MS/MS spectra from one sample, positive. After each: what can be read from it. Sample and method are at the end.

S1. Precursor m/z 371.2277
strong (>30%): 89.0599 [C4H9O2+] 133.0860 [C6H13O3+]
medium (5-30%): 73.0288 [C3H5O2+] 81.0701 [C6H9+] 93.0700 [C7H9+] 95.0857 [C7H11+] 107.0855 [C8H11+] 109.1013 [C8H13+] 111.0804 [C7H11O+] 121.1014 [C9H13+] 125.0965 [C8H13O+] 163.0756 [C10H11O2+] 177.1124 [C8H17O4+ (C8H18O5 lost)] 327.2002 [C14H31O8+ (C2H4O lost)]
weak (<5%): 67.0546 [C5H7+] 83.0857 [C6H11+] 87.0442 [C4H7O2+] 97.1014 [C7H13+] 99.0805 [C6H11O+] 119.0856 [C9H11+] 331.1604 371.2283 [C16H35O9+ (precursor)]
Call: Best ion formula, uncertain: C16H35O9+. This ion alone may not settle the call. Elutes at 4.0 min.

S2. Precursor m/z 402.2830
strong (>30%): 81.0701 [C6H9+] 93.0699 [C7H9+] 95.0857 [C7H11+] 109.1012 [C8H13+] 127.1118 [C8H15O+] 147.0443 [C9H7O2+] 151.1120 [C10H15O+] 163.0752 [C10H11O2+] 209.1539 [C13H21O2+ (C8H19NO4 lost)]
medium (5-30%): 57.0704 [C4H9+] 71.0495 [C4H7O+] 97.0648 [C6H9O+] 99.0440 [C5H7O2+] 99.0803 [C6H11O+] 105.0335 [C7H5O+] 107.0858 [C8H11+] 119.0854 [C9H11+] 123.0806 [C8H11O+] 125.0958 [C8H13O+] 133.1013 [C10H13+] 149.0597 [C9H9O2+] 227.1638 [C13H23O3+ (C8H17NO3 lost)]
Call: Best ion formula, uncertain: C21H40NO6+. This scan alone may not settle the call. Elutes at 4.0 min.

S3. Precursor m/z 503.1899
strong (>30%): 149.0598 [C9H9O2+]
medium (5-30%): 99.0441 [C5H7O2+] 105.0336 [C7H5O+] 150.0632 163.0755 [C10H11O2+] 193.0860 [C11H13O3+] 319.1538 [C18H23O5+ (C8H8O5 lost)]
weak (<5%): 59.0496 106.0370 320.1569
Call: Best ion formula, uncertain: C26H31O10+. This scan alone may not settle the call. Elutes at 3.9 min.
Candidates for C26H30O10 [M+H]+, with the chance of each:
O=C(CCC(=O)OCCOCCOC(=O)c1ccccc1)OCCOCCOC(=O)c1ccccc1 (in silico) (12%)
not listed (88%)

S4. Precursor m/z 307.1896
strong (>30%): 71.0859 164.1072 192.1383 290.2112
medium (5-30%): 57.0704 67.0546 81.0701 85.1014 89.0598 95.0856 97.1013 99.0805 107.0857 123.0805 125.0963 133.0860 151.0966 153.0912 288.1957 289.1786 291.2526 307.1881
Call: Best ion formula, uncertain: C18H27O4+. This scan alone may not settle the call. Some main peaks are unassigned, so the spectrum may be mixed. Elutes at 4.0 min.

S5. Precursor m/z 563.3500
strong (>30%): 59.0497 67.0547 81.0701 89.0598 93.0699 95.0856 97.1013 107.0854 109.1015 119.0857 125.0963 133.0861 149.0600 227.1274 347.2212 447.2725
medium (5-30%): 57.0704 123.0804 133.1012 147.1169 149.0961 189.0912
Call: Low-mass fragments fit 147.1169 C11H15+, 133.1012 C10H13+, 125.0963 C8H13O+, 119.0857 C9H11+, 109.1015 C8H13+, 107.0854 C8H11+, 97.1013 C7H13+, 95.0856 C7H11+, 93.0699 C7H9+, 89.0598 C4H9O2+, 81.0701 C6H9+, 67.0547 C5H7+, 59.0497 C3H7O+, 57.0704 C4H9+. No confident formula. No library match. Elutes at 4.0 min.

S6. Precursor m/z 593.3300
strong (>30%): 275.1253 [C14H20NaO4+]
medium (5-30%): 59.0496 [C3H7O+] 81.0701 [C6H9+] 89.0598 [C4H9O2+] 93.0702 [C7H9+] 95.0857 [C7H11+] 97.1012 [C7H13+] 99.0444 [C5H7O2+] 107.0855 [C8H11+] 109.1016 [C8H13+] 123.0419 [C5H8NaO2+] 123.0806 [C8H11O+] 125.0963 [C8H13O+] 133.0860 [C6H13O3+] 133.1015 [C10H13+] 161.0574 [C8H10NaO2+] 189.1116 [C9H17O4+] 227.1284 [C12H19O4+] 276.1287 377.1932 [C19H30NaO6+] 575.3174 [C30H48NaO9+ (H2O lost)] 593.3260 [C30H50NaO10+ (precursor)]
Call: Likely formula C30H50O10 ([M+Na]+, ion C30H50NaO10+). This ion alone may not settle the call. Elutes at 4.0 min.

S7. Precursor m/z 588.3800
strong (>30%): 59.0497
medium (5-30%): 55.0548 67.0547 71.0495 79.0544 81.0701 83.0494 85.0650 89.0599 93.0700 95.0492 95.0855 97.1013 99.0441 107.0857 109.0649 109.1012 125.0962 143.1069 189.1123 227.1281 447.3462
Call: Low-mass fragments fit 143.1069 C8H15O2+, 109.1012 C8H13+, 107.0857 C8H11+, 97.1013 C7H13+, 95.0855 C7H11+, 93.0700 C7H9+, 89.0599 C4H9O2+, 85.0650 C5H9O+, 83.0494 C5H7O+, 81.0701 C6H9+, 79.0544 C6H7+, 71.0495 C4H7O+, 67.0547 C5H7+, 59.0497 C3H7O+, 55.0548 C4H7+. Formula candidates: C34H55NO5P+ (score 0.09, explains 100%). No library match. Elutes at 3.9 min.

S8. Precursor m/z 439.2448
strong (>30%): 180.9897 [C4H6O6P+]
medium (5-30%): 55.0548 [C4H7+] 57.0704 [C4H9+] 59.0496 [C3H7O+] 71.0859 [C5H11+] 85.1014 [C6H13+] 89.0598 [C4H9O2+] 93.0699 [C7H9+] 133.0860 [C6H13O3+] 152.9949 [C3H6O5P+] 162.9792 [C4H4O5P+] 199.0004 [C4H8O7P+] 235.0368 [C8H12O6P+] 237.0524 [C8H14O6P+]
weak (<5%): 81.0701 95.0856 [C7H11+] 109.1013 [C8H13+] 149.0598 255.0621 309.1096 311.1248 [C12H24O7P+ (C8H16O lost)] 423.3327
Call: Likely formula C20H39O8P ([M+H]+, ion C20H40O8P+). This scan alone may not settle the call. Elutes at 4.0 min.

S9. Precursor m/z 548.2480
strong (>30%): 125.0962 [C8H13O+] 149.0599 [C9H9O2+] 163.0756 [C10H11O2+]
medium (5-30%): 59.0497 [C3H7O+] 81.0702 [C6H9+] 85.0650 [C5H9O+] 89.0597 [C4H9O2+] 93.0700 [C7H9+] 95.0856 [C7H11+] 97.1015 [C7H13+] 99.0442 [C5H7O2+] 99.0804 [C6H11O+] 105.0337 [C7H5O+] 107.0855 [C8H11+] 109.1013 [C8H13+] 121.1010 [C9H13+] 123.0420 133.0860 [C6H13O3+] 133.1011 [C10H13+] 193.0857 [C11H13O3+] 227.1276 [C12H19O4+] 492.4034
Call: Best ion formula, uncertain: C28H38NO10+. Elutes at 3.9 min.
Candidates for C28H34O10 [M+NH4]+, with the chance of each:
bis[2-(2-benzoyloxyethoxy)ethyl] hexanedioate, O=C(CCCCC(=O)OCCOCCOC(=O)c1ccccc1)OCCOCCOC(=O)c1ccccc1 (30%)
not listed (70%)

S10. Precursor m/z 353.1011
strong (>30%): 233.0787 [C11H14NaO4+ (C7H4O2 lost)]
medium (5-30%): 71.0859 [C5H11+] 89.0598 [C4H9O2+] 140.9948 197.0577 [C11H10NaO2+ (C7H8O4 lost)] 234.0821 353.1010 [C18H18NaO6+ (precursor)]
weak (<5%): 57.0704 [C4H9+] 67.0547 81.0701 [C6H9+] 85.1014 [C6H13+] 93.0700 95.0857 [C7H11+] 107.0857 109.0260 109.1013 121.1015 123.0806 125.0962 133.0860 166.0969 195.1227
Call: Best ion formula, uncertain: C18H18NaO6+. Elutes at 4.0 min.

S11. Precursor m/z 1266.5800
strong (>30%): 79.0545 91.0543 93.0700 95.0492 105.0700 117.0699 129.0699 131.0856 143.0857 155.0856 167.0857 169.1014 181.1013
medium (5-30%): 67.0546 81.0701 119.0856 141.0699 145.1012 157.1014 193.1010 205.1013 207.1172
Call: Low-mass fragments fit 169.1014 C13H13+, 157.1014 C12H13+, 155.0856 C12H11+, 145.1012 C11H13+, 143.0857 C11H11+, 141.0699 C11H9+, 131.0856 C10H11+, 129.0699 C10H9+, 119.0856 C9H11+, 117.0699 C9H9+, 105.0700 C8H9+, 93.0700 C7H9+, 91.0543 C7H7+, 81.0701 C6H9+, 79.0545 C6H7+, 67.0546 C5H7+. No confident formula. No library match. Elutes at 4.0 min.

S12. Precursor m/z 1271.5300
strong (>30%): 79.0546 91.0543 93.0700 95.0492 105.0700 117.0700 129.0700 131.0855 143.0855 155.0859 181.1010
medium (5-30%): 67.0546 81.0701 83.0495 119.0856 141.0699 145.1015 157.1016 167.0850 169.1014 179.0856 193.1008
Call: Low-mass fragments fit 169.1014 C13H13+, 157.1016 C12H13+, 155.0859 C12H11+, 145.1015 C11H13+, 143.0855 C11H11+, 141.0699 C11H9+, 131.0855 C10H11+, 129.0700 C10H9+, 119.0856 C9H11+, 117.0700 C9H9+, 105.0700 C8H9+, 93.0700 C7H9+, 91.0543 C7H7+, 83.0495 C5H7O+, 81.0701 C6H9+, 79.0546 C6H7+, 67.0546 C5H7+. No confident formula. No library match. Elutes at 4.0 min.

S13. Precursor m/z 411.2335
strong (>30%): 411.2347 [C20H36NaO7+ (precursor)]
medium (5-30%): 69.0703 [C5H9+] 81.0701 [C6H9+] 83.0857 [C6H11+] 89.0598 [C4H9O2+] 93.0700 [C7H9+] 95.0856 [C7H11+] 97.1013 [C7H13+] 99.0442 [C5H7O2+] 107.0855 [C8H11+] 109.0648 [C7H9O+] 109.1013 [C8H13+] 121.1011 [C9H13+] 125.0963 [C8H13O+] 127.1115 [C8H15O+] 133.1010 [C10H13+] 195.1226 [C8H19O5+] 209.1171 [C12H17O3+] 223.1332 [C13H19O3+ (C7H17NaO4 lost)] 353.1763 371.1880 389.1982
Call: Best ion formula, uncertain: C20H36NaO7+. This scan alone may not settle the call. Elutes at 3.9 min.

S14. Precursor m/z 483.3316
strong (>30%): 95.0856 [C7H11+] 97.1012 [C7H13+] 123.0805 [C8H11O+] 125.0961 [C8H13O+] 180.9897 429.3000 [C27H41O4+ (3 H2O lost)] 447.3095 [C27H43O5+ (2 H2O lost)] 448.3120 465.3212 [C27H45O6+ (H2O lost)]
medium (5-30%): 55.0548 [C4H7+] 67.0546 [C5H7+] 81.0701 [C6H9+] 83.0857 [C6H11+] 89.0598 93.0700 [C7H9+] 107.0855 [C8H11+] 109.1013 [C8H13+] 133.0860 189.1123 [C9H17O4+] 401.3058 [C26H41O3+ (CH6O4 lost)] 430.3036 466.3238
Call: Best ion formula, uncertain: C27H47O7+. This scan alone may not settle the call. Elutes at 4.0 min.

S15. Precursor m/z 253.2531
strong (>30%): 57.0704 [C4H9+ (C13H24O lost)] 67.0546 [C5H7+ (C12H26O lost)] 69.0703 [C5H9+ (C12H24O lost)] 71.0859 [C5H11+ (C12H22O lost)] 81.0701 [C6H9+ (C11H24O lost)] 87.0442 95.0855 [C7H11+ (C10H22O lost)] 97.1013 [C7H13+ (C10H20O lost)] 109.1012 [C8H13+ (C9H20O lost)] 253.2525 [C17H33O+ (precursor)]
medium (5-30%): 55.0548 [C4H7+ (C13H26O lost)] 83.0857 [C6H11+ (C11H22O lost)] 85.1014 [C6H13+ (C11H20O lost)] 99.0805 [C6H11O+ (C11H22 lost)] 107.0856 [C8H11+ (C9H22O lost)] 111.1170 [C8H15+ (C9H18O lost)] 123.1168 [C9H15+ (C8H18O lost)] 131.0700 137.0962 141.1275 [C9H17O+ (C8H16 lost)] 155.1431 [C10H19O+ (C7H14 lost)] 217.1951
Call: Composition C17H33O+; not identified further. Elutes at 3.9 min.

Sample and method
Organism: Homo sapiens
Instrument: Q Exactive
Time: day 4
Material: feces
Extract: ethanol-water (9:1)
Method: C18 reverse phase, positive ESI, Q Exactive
